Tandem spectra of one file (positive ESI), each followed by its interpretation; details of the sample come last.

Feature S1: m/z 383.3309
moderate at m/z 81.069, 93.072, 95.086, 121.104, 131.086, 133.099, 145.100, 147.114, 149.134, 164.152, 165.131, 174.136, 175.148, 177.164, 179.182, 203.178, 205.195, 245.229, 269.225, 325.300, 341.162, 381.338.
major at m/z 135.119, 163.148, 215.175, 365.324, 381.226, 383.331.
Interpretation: Composition C27H43O+; not identified further. It comes off at 394 s.

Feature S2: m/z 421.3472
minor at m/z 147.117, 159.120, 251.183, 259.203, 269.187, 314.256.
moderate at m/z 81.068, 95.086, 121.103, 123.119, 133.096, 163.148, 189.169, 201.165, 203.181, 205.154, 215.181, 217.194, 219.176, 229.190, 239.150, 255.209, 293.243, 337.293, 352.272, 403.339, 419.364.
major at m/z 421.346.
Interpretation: Tentative composition C30H45O+. This ion alone may not settle the call. It comes off at 403 s.

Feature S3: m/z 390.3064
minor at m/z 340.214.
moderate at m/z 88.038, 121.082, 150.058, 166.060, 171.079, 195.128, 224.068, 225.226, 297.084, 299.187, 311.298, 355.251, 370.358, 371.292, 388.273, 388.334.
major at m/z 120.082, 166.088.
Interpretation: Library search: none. Formula: undetermined. Small ions: 166.088 C9H12NO2+, 120.082 C8H10N+. It comes off at 434 s.

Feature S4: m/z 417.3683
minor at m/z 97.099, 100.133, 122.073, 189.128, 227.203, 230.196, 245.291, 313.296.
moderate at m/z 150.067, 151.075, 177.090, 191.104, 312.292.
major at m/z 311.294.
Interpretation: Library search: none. Candidate ion formulas, none certain: C23H49N2O4+ (41% of fragment height). It comes off at 489 s.

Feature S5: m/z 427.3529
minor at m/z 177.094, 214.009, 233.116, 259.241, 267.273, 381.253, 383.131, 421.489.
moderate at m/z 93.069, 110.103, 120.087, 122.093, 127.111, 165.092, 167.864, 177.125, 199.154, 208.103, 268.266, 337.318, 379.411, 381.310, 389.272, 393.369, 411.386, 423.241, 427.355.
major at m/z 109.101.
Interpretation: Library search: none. Formula: undetermined. Small ions: 109.101 C8H13+, 93.069 C7H9+. It comes off at 505 s.

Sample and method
Species: Homo sapiens
Acquired on: maXis impact HD
Material: stool (fecal swab)
Extract: 90% ethanol-water
Method: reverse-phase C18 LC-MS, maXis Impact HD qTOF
Title: American Gut Phase 1 - Metabolomics
MassIVE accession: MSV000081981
